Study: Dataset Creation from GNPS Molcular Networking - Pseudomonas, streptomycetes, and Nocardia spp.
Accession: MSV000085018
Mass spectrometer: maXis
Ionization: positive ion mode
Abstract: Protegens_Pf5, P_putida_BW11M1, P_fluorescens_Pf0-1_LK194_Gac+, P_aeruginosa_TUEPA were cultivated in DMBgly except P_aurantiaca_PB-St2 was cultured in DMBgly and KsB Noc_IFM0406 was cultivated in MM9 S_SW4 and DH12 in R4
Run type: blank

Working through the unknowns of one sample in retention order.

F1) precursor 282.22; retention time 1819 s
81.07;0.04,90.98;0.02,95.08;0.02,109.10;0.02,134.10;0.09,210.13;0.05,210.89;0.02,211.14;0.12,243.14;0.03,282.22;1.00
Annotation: Likely formula C20H27N ([M+H]+, ion C20H28N+). Class: Benzene and substituted derivatives. A better scan would help confirm this. Confidence 0.86.
Ranked candidates for C20H27N [M+H]+: N-phenyl-4-(2,4,4-trimethylpentan-2-yl)aniline, CC(C)(C)CC(C)(C)c1ccc(Nc2ccccc2)cc1 0.26; DBDPA, CC(C)(C)c1ccc(Nc2ccc(C(C)(C)C)cc2)cc1 0.03; other 0.71

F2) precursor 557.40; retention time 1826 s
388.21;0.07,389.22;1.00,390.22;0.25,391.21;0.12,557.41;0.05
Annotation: Ion formula probably C30H62NaO3S2+. Confidence 0.57.
Ranked candidates for C30H62O3S2 [M+Na]+: CCCCCCCCCCCCSCCOCCOCCS(=O)CCCCCCCCCCCC (in silico) 0.13; other 0.87

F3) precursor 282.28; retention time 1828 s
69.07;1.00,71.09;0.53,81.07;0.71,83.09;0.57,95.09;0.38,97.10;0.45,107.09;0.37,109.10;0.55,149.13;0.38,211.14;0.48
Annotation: A weak lead: FA 18:1 amide, C18H35NO, [M+H]+. Confidence 0.51.

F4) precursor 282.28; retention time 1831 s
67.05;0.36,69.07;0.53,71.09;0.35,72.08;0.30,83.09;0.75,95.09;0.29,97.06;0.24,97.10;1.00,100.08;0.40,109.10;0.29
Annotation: A weak lead: FA 18:1 amide, C18H35NO, [M+H]+. Confidence 0.53.

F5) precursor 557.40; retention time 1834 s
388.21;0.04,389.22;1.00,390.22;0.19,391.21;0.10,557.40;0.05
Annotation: Ion formula probably C30H62NaO3S2+. Confidence 0.57.
Ranked candidates for C30H62O3S2 [M+Na]+: CCCCCCCCCCCCSCCOCCOCCS(=O)CCCCCCCCCCCC (in silico) 0.13; other 0.87

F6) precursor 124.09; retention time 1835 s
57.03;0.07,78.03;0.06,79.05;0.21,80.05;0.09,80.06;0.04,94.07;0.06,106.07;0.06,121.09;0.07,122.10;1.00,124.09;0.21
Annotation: Ion formula probably C6H10N3+.

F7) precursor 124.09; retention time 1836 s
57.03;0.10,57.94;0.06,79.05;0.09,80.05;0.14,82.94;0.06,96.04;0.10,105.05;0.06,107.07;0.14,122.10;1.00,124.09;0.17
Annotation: Ion formula probably C6H10N3+. The call may need more than this one scan.

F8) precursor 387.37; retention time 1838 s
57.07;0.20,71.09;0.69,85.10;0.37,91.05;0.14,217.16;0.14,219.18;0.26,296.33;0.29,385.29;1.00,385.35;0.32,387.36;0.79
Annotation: Ion formula probably C24H51OS+. A better scan would help confirm this.

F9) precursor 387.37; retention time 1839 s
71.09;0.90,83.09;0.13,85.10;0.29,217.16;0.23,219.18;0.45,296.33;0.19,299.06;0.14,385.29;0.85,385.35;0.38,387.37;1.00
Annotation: Likely formula C24H50OS ([M+H]+, ion C24H51OS+). A better scan would help confirm this. Confidence 0.78.
Ranked candidates for C24H50OS [M+H]+: 1-dodecylsulfinyldodecane, CCCCCCCCCCCCS(=O)CCCCCCCCCCCC 0.35; 5-dodecan-5-ylsulfinyldodecane, CCCCCCCC(CCCC)S(=O)C(CCCC)CCCCCCC 0.04; other 0.61

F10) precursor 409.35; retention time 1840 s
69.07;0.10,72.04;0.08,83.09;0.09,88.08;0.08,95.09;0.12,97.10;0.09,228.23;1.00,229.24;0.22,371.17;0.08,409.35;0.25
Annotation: Ion formula probably C24H50NaOS+. Another ion of the same compound would help confirm this.

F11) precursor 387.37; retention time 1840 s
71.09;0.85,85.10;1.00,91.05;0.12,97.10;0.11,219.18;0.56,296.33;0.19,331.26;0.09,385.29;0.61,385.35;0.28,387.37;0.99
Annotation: Likely formula C24H50OS ([M+H]+, ion C24H51OS+). Confidence 0.79.
Ranked candidates for C24H50OS [M+H]+: 1-dodecylsulfinyldodecane, CCCCCCCCCCCCS(=O)CCCCCCCCCCCC 0.29; 5-dodecan-5-ylsulfinyldodecane, CCCCCCCC(CCCC)S(=O)C(CCCC)CCCCCCC 0.06; other 0.65

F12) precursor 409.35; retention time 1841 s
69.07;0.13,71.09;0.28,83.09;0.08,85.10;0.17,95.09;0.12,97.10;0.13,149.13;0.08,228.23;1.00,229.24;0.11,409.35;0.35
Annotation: Ion formula probably C24H50NaOS+. Another ion of the same compound would help confirm this.

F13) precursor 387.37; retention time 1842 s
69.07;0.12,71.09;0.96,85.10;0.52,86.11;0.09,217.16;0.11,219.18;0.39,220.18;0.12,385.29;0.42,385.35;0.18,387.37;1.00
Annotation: Likely formula C24H50OS ([M+H]+, ion C24H51OS+). Confidence 0.81.
Ranked candidates for C24H50OS [M+H]+: 1-dodecylsulfinyldodecane, CCCCCCCCCCCCS(=O)CCCCCCCCCCCC 0.30; 5-dodecan-5-ylsulfinyldodecane, CCCCCCCC(CCCC)S(=O)C(CCCC)CCCCCCC 0.06; other 0.64

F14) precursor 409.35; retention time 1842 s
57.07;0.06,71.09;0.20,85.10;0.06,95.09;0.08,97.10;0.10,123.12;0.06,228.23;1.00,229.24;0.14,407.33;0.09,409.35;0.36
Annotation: Ion formula probably C24H50NaOS+. Another ion of the same compound would help confirm this.

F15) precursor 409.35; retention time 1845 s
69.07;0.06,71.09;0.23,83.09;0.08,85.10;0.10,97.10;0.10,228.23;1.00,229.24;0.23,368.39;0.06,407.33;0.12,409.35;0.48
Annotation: Ion formula probably C24H50NaOS+. Another ion of the same compound would help confirm this.

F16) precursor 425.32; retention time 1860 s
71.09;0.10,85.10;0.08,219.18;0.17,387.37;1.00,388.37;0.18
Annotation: Ion formula probably C24H50KOS+. Another ion of the same compound would help confirm this.

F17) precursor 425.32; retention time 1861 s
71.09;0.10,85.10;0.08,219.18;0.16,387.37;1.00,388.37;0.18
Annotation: Ion formula probably C24H50KOS+. Another ion of the same compound would help confirm this.

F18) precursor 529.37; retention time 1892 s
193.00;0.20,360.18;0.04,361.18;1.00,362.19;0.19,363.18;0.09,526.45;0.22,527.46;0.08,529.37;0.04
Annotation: Likely formula C28H58O3S2 ([M+Na]+, ion C28H58NaO3S2+). Confidence 0.80.
Ranked candidates for C28H58O3S2 [M+Na]+: CCCCCCCCCCCCS(=O)CCOCCS(=O)CCCCCCCCCCCC (in silico) 0.21; other 0.79

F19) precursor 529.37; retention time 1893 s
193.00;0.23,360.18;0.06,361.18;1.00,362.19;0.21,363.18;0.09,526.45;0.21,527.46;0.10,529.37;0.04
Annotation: Likely formula C28H58O3S2 ([M+Na]+, ion C28H58NaO3S2+). Confidence 0.80.
Ranked candidates for C28H58O3S2 [M+Na]+: CCCCCCCCCCCCS(=O)CCOCCS(=O)CCCCCCCCCCCC (in silico) 0.21; other 0.79

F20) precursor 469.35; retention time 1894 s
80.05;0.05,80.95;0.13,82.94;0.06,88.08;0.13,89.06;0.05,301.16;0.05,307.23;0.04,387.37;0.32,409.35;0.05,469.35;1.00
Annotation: Ion formula probably C26H54NaOS2+. Another ion of the same compound would help confirm this. Confidence 0.71.

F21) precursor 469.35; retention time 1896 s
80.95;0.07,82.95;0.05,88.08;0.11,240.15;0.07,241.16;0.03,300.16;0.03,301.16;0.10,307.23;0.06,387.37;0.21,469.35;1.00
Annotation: Ion formula probably C26H54NaOS2+. Another ion of the same compound would help confirm this. Confidence 0.71.

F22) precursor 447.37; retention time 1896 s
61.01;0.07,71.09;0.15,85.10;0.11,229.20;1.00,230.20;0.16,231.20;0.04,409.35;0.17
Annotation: Ion formula probably C26H55OS2+. Confidence 0.73.
Ranked candidates for C26H54OS2 [M+H]+: CCCCCCCCCCCCSCCS(=O)CCCCCCCCCCCC (in silico) 0.09; CCCCCCCCCCCCSCCSCCCCCCCCCCCCO (in silico) 0.03; other 0.88

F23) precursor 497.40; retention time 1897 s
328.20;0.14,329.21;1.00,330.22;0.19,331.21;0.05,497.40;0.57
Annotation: Ion formula probably C28H58NaO3S+. Confidence 0.57.

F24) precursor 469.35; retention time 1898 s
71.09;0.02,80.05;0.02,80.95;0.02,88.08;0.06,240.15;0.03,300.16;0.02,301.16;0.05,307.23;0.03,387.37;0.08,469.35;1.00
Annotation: Ion formula probably C26H54NaOS2+. Another ion of the same compound would help confirm this.

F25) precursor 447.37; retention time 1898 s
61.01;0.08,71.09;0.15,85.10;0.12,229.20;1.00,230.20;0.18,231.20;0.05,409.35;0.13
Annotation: Ion formula probably C26H55OS2+. Confidence 0.73.
Ranked candidates for C26H54OS2 [M+H]+: CCCCCCCCCCCCSCCS(=O)CCCCCCCCCCCC (in silico) 0.09; CCCCCCCCCCCCSCCSCCCCCCCCCCCCO (in silico) 0.03; other 0.88

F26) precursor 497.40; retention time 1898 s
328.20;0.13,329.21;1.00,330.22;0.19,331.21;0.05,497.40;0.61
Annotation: Ion formula probably C28H58NaO3S+. Confidence 0.57.

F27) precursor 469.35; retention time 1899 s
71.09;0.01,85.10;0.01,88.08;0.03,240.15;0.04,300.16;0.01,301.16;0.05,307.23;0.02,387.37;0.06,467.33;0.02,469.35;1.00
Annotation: Ion formula probably C26H54NaOS2+. Another ion of the same compound would help confirm this. Confidence 0.71.

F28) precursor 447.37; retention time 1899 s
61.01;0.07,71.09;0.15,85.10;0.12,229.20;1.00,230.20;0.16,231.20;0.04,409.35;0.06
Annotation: Ion formula probably C26H55OS2+. Confidence 0.73.
Ranked candidates for C26H54OS2 [M+H]+: CCCCCCCCCCCCSCCS(=O)CCCCCCCCCCCC (in silico) 0.09; CCCCCCCCCCCCSCCSCCCCCCCCCCCCO (in silico) 0.03; other 0.88

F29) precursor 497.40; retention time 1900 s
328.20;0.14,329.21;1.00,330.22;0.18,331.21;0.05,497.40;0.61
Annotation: Ion formula probably C28H58NaO3S+. Confidence 0.57.

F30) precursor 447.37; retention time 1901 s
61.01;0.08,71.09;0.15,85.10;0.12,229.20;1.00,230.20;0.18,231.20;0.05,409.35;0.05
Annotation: Ion formula probably C26H55OS2+. Confidence 0.73.
Ranked candidates for C26H54OS2 [M+H]+: CCCCCCCCCCCCSCCS(=O)CCCCCCCCCCCC (in silico) 0.09; CCCCCCCCCCCCSCCSCCCCCCCCCCCCO (in silico) 0.03; other 0.88

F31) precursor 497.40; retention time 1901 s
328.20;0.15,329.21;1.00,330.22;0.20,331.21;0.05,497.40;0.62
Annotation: Ion formula probably C28H58NaO3S+. Confidence 0.57.

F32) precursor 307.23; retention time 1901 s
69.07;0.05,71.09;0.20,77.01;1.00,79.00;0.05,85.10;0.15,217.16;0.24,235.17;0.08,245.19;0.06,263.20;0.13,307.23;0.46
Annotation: [M+H]+ of C16H34O3S; a weak lead is 2-(2-dodecylsulfinylethoxy)ethanol, CCCCCCCCCCCCS(=O)CCOCCO or something close to it. Confidence 0.52.
Ranked candidates for C16H34O3S [M+H]+: 2-(2-dodecylsulfinylethoxy)ethanol, CCCCCCCCCCCCS(=O)CCOCCO 0.41; other 0.59

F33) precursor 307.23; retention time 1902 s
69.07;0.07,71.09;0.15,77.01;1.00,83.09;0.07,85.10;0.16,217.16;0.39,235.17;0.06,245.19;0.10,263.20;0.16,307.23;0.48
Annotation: [M+H]+ of C16H34O3S; a weak lead is 2-(2-dodecylsulfinylethoxy)ethanol, CCCCCCCCCCCCS(=O)CCOCCO or something close to it. Confidence 0.52.
Ranked candidates for C16H34O3S [M+H]+: 2-(2-dodecylsulfinylethoxy)ethanol, CCCCCCCCCCCCS(=O)CCOCCO 0.42; other 0.58

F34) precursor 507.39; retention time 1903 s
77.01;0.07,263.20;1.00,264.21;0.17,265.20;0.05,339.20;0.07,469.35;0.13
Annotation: Likely formula C28H58O3S2 ([M+H]+, ion C28H59O3S2+). Another ion of the same compound would help confirm this. Confidence 0.76.
